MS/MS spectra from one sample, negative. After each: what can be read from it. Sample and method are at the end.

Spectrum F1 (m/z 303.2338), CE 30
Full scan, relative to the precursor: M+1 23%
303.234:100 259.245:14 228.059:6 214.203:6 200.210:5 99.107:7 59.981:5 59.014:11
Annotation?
Ion C20H31O2-, likely [M-H]- of C20H32O2; structure open. Observed at 449 s.

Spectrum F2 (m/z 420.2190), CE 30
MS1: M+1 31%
352.152:9 351.148:100[C21H21NO4-•] 336.125:46[C20H18NO4- (loss of C6H12)]
What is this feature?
Ion C26H30NO4-, likely [M-H]- of C26H31NO4; structure open. Observed at 421 s.
Structure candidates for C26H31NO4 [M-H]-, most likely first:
versicalin A, COc1cccc2c1C(C1=C(O)C=C(C)C(CC=C(C)C)(CC=C(C)C)C1=O)NC2=O 0.28
CC(C)=CCOc1cc(OC=C(C)C)cc(O)c1C(=O)C=Cc1ccc(N(C)C)cc1 0.05
none of these 0.67

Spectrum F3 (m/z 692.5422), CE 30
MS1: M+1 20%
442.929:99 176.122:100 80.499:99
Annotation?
Likely inorganic or metal-containing ion. This scan alone may not settle the call. Observed at 450 s.

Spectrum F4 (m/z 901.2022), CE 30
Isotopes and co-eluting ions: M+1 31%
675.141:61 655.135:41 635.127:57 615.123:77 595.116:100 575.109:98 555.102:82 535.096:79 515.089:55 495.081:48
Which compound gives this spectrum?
No annotation. Observed at 390 s.

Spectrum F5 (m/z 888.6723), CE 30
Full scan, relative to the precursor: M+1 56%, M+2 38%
852.693:17[C50H94NO9- (loss of HCl)] 756.088:19 690.643:56[C44H84NO4-] 672.632:100[C44H82NO3-] 625.256:56 438.396:21[C27H52NO3-] 119.035:39[C4H7O4-] 116.929:44 113.025:31[C5H5O3-] 101.025:62[C4H5O3-]
Best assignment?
Ion C50H95ClNO9-, likely [M+Cl]- of C50H95NO9; structure open. Observed at 407 s.

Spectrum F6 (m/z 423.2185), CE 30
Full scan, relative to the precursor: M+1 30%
355.152:32 354.148:34[C21H22O5-•] 341.131:5 340.128:70 339.125:100[C20H19O5- (loss of C6H12)] 326.149:11 325.146:13[C20H21O4- (loss of C6H10O)]
Identity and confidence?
Ion C26H31O5-, likely [M-H]- of C26H32O5; structure open. This scan alone may not settle the call. Observed at 416 s.

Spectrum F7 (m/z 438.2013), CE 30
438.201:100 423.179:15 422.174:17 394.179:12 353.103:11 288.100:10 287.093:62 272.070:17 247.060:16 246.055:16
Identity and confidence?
Tentative composition C26H29O6-. What was isolated is the M+1 isotope of that ion. Observed at 431 s.

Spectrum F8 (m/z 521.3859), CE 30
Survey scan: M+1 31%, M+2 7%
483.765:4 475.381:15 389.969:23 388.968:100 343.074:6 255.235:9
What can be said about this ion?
Tentative composition C31H53O6-. Some main peaks are unassigned, so the spectrum may be mixed. Observed at 402 s.

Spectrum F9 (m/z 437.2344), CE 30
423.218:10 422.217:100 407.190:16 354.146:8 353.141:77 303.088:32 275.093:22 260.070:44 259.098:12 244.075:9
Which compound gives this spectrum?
Tentative composition C27H33O5-. The spectrum may be mixed. Observed at 450 s.

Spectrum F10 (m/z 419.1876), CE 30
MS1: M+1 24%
419.188:100[precursor] 404.165:40[C25H24O5-•] 403.178:3 389.139:4[C24H21O5- (loss of C2H6)] 376.168:4[C24H24O4-•] 361.107:13 308.107:5[C19H16O4-•] 304.968:2 286.954:3 284.104:4
Which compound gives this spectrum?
Ion C26H27O5-, likely [M-H]- of C26H28O5; structure open. Observed at 416 s.
Structure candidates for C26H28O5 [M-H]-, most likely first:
Glycyrrhizol, COc1c(CC=C(C)C)c(O)cc2c1-c1oc3cc(O)c(CC=C(C)C)cc3c1CO2 0.38
Prenylterphenyllin I, COc1cc(-c2c(OC)cc(-c3ccccc3)c(OC)c2O)cc(CC=C(C)C)c1O 0.12
none of these 0.50

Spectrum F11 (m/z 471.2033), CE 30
471.205:100[precursor] 453.196:7 304.095:18[C16H16O6-•] 303.088:73[C16H15O6-] 289.071:9 288.063:8 275.092:20[C15H15O5-] 260.071:7[C14H12O5-•]
Identity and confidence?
Tentative composition C26H31O8-. The spectrum may be mixed. Observed at 391 s.

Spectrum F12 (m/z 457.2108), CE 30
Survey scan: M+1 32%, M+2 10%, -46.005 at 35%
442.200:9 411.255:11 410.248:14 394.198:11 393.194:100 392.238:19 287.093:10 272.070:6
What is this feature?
Mass differences fit CH2O2 + H2O to 393.194. Candidate ion formulas, none certain: C23H29N4O6- (60% of fragment height). Observed at 393 s.

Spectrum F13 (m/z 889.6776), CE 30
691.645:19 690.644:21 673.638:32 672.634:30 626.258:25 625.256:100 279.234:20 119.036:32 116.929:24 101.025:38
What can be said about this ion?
Tentative composition C50H95ClNO9-. What was isolated is the M+1 isotope of that ion. Observed at 412 s.

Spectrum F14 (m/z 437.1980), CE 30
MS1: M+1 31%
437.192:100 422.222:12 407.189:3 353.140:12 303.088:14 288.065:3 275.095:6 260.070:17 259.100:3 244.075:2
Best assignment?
Mass differences fit CH2O to 407.189. Observed at 449 s.

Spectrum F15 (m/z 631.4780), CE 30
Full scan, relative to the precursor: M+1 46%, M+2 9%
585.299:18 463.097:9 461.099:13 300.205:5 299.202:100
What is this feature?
Candidate ion formulas, none certain: C39H67O4S- (37% of fragment height); C35H67O9- (33% of fragment height). Observed at 413 s.

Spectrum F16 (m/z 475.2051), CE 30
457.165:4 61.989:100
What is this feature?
Candidate ion formulas, none certain: C28H28FN2O4- (64% of fragment height). Observed at 394 s.

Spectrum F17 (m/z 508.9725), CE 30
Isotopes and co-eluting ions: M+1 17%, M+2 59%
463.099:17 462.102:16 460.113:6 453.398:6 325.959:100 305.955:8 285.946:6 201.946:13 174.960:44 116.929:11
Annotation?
Likely inorganic or metal-containing ion. Observed at 398 s.

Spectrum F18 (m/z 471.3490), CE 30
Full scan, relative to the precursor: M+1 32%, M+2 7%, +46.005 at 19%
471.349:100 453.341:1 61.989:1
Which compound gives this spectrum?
Ion formula C30H47O4-; adduct and structure open. This scan alone may not settle the call. Observed at 389 s.

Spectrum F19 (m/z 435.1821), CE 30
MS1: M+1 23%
435.184:90[precursor] 420.162:21 405.137:23[C24H21O6- (loss of C2H6)] 377.141:100[C23H21O5- (loss of C3H6O)] 362.118:52[C22H18O5-•] 160.961:8
What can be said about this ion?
Ion C26H27O6-, likely [M-H]- of C26H28O6; structure open. Observed at 415 s.

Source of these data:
Species: Chryseobacterium timonianum
Acquired on: Thermo Orbitrap Exploris 120
Preparation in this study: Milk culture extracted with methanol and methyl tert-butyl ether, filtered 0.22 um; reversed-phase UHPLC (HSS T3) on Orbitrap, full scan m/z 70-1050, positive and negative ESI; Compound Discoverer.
Sample: treatment: psychrophilic isolate inoculated, 6.5 C for 10 days; group: psychrophile; material: sterilized milk culture; method: negative ion mode; strain: isolate C5
Dataset: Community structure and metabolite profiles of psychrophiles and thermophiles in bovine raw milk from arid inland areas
